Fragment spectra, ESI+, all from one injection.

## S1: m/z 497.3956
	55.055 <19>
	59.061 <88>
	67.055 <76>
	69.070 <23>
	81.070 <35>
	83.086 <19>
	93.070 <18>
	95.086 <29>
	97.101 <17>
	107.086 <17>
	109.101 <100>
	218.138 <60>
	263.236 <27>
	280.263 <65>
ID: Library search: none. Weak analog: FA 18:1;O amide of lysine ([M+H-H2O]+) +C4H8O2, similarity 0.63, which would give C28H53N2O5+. No confident formula. By mass alone: 109.101 C8H13+, 107.086 C8H11+, 97.101 C7H13+, 95.086 C7H11+, 93.070 C7H9+, 83.086 C6H11+, 81.070 C6H9+, 69.070 C5H9+, 67.055 C5H7+, 59.061 C2H7N2+, 55.055 C4H7+. CE 30.

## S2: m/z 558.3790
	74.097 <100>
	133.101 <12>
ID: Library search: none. No confident formula. By mass alone: 133.101 C10H13+, 74.097 C4H12N+. CE 30.

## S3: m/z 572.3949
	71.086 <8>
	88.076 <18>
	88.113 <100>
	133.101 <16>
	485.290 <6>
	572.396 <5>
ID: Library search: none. No confident formula. By mass alone: 133.101 C10H13+, 88.113 C5H14N+, 88.076 C4H10NO+, 71.086 C5H11+. CE 30.

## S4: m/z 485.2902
	91.055 <16> (C7H7+ benzyl/tropylium)
	133.101 <100> (C10H13+)
ID: Likely CCCc1ccc(C2OC(C(O)CO)C3OC(c4ccc(CCC)cc4)OC(CCC)C3O2)cc1 (C29H40O6, [M+H]+). (p = 0.87). CE 30.
Chance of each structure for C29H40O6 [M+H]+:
  CCCc1ccc(C2OC(C(O)CO)C3OC(c4ccc(CCC)cc4)OC(CCC)C3O2)cc1: 87%
  none of these: 13%

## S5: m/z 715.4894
	59.061 <100> (C2H7N2+)
ID: Ion formula probably C41H67N2O8+. This ion alone may not settle the call. (p = 0.88). CE 30.

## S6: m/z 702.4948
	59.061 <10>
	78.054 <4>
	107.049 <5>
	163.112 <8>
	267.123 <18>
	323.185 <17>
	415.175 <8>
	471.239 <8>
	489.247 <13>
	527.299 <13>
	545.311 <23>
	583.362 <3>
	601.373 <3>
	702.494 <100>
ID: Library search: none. No confident formula. By mass alone: 107.049 C7H7O+, 59.061 C2H7N2+. CE 30.

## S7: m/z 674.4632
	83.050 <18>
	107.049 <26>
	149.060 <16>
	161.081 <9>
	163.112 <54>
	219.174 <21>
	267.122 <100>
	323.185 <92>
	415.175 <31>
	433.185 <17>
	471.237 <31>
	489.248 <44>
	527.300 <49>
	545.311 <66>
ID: Composition C39H64NO8+; not identified further. CE 30.

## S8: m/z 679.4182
	169.850 <1>
	219.175 <2> (C15H23O+ from *Cc1cc(C(C)(C)C)c(O)c(C(C)(C)C)c1)
	323.185 <1> (C16H28NaO5+)
	679.418 <100> (precursor)
ID: Likely CC(C)(C)c1cc(CCC(=O)OCC(CO)(CO)COC(=O)CCc2cc(C(C)(C)C)c(O)c(C(C)(C)C)c2)cc(C(C)(C)C)c1O (C39H60O8, [M+Na]+). This ion alone may not settle the call. (p = 0.72). CE 30.

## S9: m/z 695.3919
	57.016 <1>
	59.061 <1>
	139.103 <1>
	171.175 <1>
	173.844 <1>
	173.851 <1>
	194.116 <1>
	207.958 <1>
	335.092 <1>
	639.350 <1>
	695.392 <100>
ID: Composition C39H60KO8+; not identified further. This ion alone may not settle the call. CE 30.

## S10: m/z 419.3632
	71.086 <4> (C5H11+)
	95.086 <23> (C7H11+)
	97.101 <14> (C7H13+)
	123.081 <5> (C8H11O+)
	140.107 <94> (C8H14NO+)
	149.023 <4>
	157.133 <100> (C8H17N2O+)
	303.248 <10>
	384.325 <5>
	402.336 <9>
	419.362 <48> (precursor)
ID: Ion formula probably C26H47N2O2+. (p = 0.77). CE 30.

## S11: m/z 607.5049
	57.071 <33> (C4H9+)
	67.055 <50> (C5H7+)
	69.070 <35> (C5H9+)
	79.055 <27> (C6H7+)
	81.070 <50> (C6H9+)
	83.086 <29> (C6H11+)
	93.070 <27> (C7H9+)
	95.086 <58> (C7H11+)
	107.086 <31> (C8H11+)
	109.101 <49> (C8H13+)
	277.216 <53>
	280.263 <35>
	294.242 <100>
	328.248 <49>
ID: C36H67N2O5+; most likely C36H66N2O5 as [M+H]+. No structure assigned. This ion alone may not settle the call. (p = 0.72). CE 30.

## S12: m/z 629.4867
	81.019 <13> (CH5O4+)
	94.027 <9> (C3H5NNaO+)
	192.099 <13> (C9H15NNaO2+)
	206.115 <37> (C10H17NNaO2+)
	220.131 <100>
	234.110 <6> (C11H17NNaO3+)
	248.125 <35>
	262.141 <13>
	318.240 <36>
	332.219 <27>
	333.227 <13>
	334.235 <13>
	475.350 <13>
	629.486 <40> (precursor)
ID: C36H66N2NaO5+; most likely C36H66N2O5 as [M+Na]+. No structure assigned. (p = 0.77). CE 30.

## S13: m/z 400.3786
	57.071 <8> (C4H9+)
	73.053 <17>
	86.061 <20> (C4H8NO+)
	97.102 <7> (C7H13+)
	100.076 <11> (C5H10NO+)
	114.091 <12> (C6H12NO+)
	114.128 <30> (C7H16N+)
	142.123 <23> (C8H16NO+)
	144.138 <14> (C8H18NO+)
	156.138 <6> (C9H18NO+)
	170.154 <22> (C10H20NO+)
	310.310 <8>
	352.357 <18>
	400.378 <100> (precursor)
ID: Ion formula probably C24H50NO3+. (p = 0.76). CE 30.

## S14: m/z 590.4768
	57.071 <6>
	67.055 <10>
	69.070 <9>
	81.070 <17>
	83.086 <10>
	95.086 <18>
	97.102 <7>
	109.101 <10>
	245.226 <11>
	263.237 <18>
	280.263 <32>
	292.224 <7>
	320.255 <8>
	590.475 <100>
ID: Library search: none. No confident formula. By mass alone: 109.101 C8H13+, 97.102 C7H13+, 95.086 C7H11+, 83.086 C6H11+, 81.070 C6H9+, 69.070 C5H9+, 67.055 C5H7+, 57.071 C4H9+. CE 30.

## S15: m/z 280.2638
	55.055 <32> (C4H7+)
	57.071 <26> (C4H9+)
	67.055 <42> (C5H7+)
	69.070 <60> (C5H9+)
	81.070 <78> (C6H9+ (loss of C12H25NO))
	83.086 <52> (C6H11+ (loss of C12H23NO))
	95.086 <81> (C7H11+ (loss of C11H23NO))
	97.102 <36> (C7H13+ (loss of C11H21NO))
	109.101 <50> (C8H13+ (loss of C10H21NO))
	123.117 <28> (C9H15+ (loss of C9H19NO))
	133.101 <27> (C10H13+ (loss of C8H21NO))
	245.226 <70>
	263.237 <80>
	280.263 <100> (precursor)
ID: Tentatively the lipid FA 18:2 amide (C18H33NO, [M+H]+). (p = 0.66). CE 30.

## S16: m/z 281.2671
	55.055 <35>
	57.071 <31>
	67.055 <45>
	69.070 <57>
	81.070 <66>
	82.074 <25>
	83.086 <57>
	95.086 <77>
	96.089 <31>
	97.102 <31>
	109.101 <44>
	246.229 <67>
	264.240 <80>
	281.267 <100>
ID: Composition C18H34NO+; not identified further. What was isolated is the M+1 isotope of that ion. (p = 0.98). CE 30.

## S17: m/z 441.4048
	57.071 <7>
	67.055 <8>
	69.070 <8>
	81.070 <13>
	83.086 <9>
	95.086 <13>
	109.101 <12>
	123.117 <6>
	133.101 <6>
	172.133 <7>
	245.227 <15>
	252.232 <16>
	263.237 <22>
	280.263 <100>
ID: Ion formula probably C26H53N2O3+. This ion alone may not settle the call. CE 30.

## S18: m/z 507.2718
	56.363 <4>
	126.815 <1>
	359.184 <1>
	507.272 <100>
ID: Composition C29H40NaO6+; not identified further. This ion alone may not settle the call. CE 30.

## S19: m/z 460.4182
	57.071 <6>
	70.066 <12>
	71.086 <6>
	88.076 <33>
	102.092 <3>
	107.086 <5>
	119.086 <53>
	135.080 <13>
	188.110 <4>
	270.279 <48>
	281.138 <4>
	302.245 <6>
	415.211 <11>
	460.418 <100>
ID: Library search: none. No confident formula. By mass alone: 135.080 C9H11O+, 119.086 C9H11+, 107.086 C8H11+, 102.092 C5H12NO+, 88.076 C4H10NO+, 71.086 C5H11+, 70.066 C4H8N+, 57.071 C4H9+. CE 30.

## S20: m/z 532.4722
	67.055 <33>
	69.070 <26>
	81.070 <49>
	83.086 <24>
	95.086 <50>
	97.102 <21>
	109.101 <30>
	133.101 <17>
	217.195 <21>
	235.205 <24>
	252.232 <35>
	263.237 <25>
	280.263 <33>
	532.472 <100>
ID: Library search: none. No confident formula. By mass alone: 133.101 C10H13+, 109.101 C8H13+, 97.102 C7H13+, 95.086 C7H11+, 83.086 C6H11+, 81.070 C6H9+, 69.070 C5H9+, 67.055 C5H7+. CE 30.

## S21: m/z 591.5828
	57.071 <15> (C4H9+)
	69.071 <23> (C5H9+)
	81.071 <11> (C6H9+)
	83.086 <25> (C6H11+)
	95.086 <16> (C7H11+)
	97.102 <21> (C7H13+)
	109.102 <10> (C8H13+)
	121.101 <12> (C9H13+)
	135.117 <10> (C10H15+)
	247.242 <10> (C18H31+)
	265.253 <11> (C18H33O+)
	282.279 <96> (C18H36NO+)
	293.284 <13> (C20H37O+)
	310.311 <100>
ID: Ion formula probably C38H75N2O2+. (p = 0.67). CE 30.

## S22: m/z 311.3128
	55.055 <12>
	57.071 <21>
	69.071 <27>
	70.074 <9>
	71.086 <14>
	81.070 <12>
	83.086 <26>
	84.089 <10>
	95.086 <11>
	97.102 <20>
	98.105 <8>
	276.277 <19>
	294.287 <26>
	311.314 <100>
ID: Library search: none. No confident formula. Precursor loses NH3 to 294.287, H2O + NH3 to 276.277. By mass alone: 97.102 C7H13+, 95.086 C7H11+, 83.086 C6H11+, 81.070 C6H9+, 71.086 C5H11+, 69.071 C5H9+. CE 30.

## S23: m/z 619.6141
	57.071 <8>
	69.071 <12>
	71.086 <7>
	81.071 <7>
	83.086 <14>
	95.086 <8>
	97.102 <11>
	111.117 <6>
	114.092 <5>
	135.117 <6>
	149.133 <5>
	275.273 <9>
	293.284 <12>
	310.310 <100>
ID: Ion formula probably C40H79N2O2+. CE 30.

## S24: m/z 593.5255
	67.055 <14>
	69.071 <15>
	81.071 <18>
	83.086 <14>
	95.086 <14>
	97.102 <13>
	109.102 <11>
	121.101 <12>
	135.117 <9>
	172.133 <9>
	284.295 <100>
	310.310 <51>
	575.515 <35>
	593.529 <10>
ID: Ion formula probably C36H69N2O4+. CE 30.

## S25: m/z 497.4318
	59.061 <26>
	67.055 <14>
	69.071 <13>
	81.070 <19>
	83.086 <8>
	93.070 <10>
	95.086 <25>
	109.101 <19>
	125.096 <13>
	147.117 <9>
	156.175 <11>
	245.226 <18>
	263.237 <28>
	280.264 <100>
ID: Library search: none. No confident formula. By mass alone: 156.175 C10H22N+, 147.117 C11H15+, 125.096 C8H13O+, 109.101 C8H13+, 95.086 C7H11+, 93.070 C7H9+, 83.086 C6H11+, 81.070 C6H9+, 69.071 C5H9+, 67.055 C5H7+, 59.061 C2H7N2+. CE 30.

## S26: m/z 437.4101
	56.050 <9> (C3H6N+)
	109.101 <10> (C8H13+)
	154.123 <100> (C9H16NO+)
	171.149 <72> (C9H19N2O+)
	437.410 <23> (precursor)
ID: Ion formula probably C27H53N2O2+. (p = 0.51). CE 30.

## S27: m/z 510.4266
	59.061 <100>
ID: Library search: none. Tentative formulas, best first: C29H56N3O4+ (59% of fragment height). By mass alone: 59.061 C2H7N2+. CE 30.

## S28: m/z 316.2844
	55.055 <49> (C4H7+)
	57.070 <55> (C4H9+)
	69.070 <92> (C5H9+)
	71.086 <72> (C5H11+)
	81.070 <96> (C6H9+)
	83.086 <89> (C6H11+)
	95.086 <87> (C7H11+)
	97.101 <56> (C7H13+)
	109.101 <62> (C8H13+)
	245.226 <87>
	263.237 <81>
	280.263 <66>
	298.273 <100>
	299.258 <82>
ID: Composition C18H38NO3+; not identified further. (p = 1.00). CE 30.
Chance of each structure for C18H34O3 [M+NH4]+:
  FA 18:1+1O, CCCCCCCCC1OC1CCCCCCCC(=O)O: 30%
  10-Oxooctadecanoic acid, CCCCCCCCC(=O)CCCCCCCCC(=O)O: 4%
  9-Oxooctadecanoic acid, CCCCCCCCCC(=O)CCCCCCCC(=O)O: 4%
  12-Oxooctadecanoic acid, CCCCCCC(=O)CCCCCCCCCCC(=O)O: 4%
  none of these: 58%

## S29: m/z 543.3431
	59.061 <100> (C2H7N2+)
ID: Composition C31H47N2O6+; not identified further. This ion alone may not settle the call. (p = 0.95). CE 30.
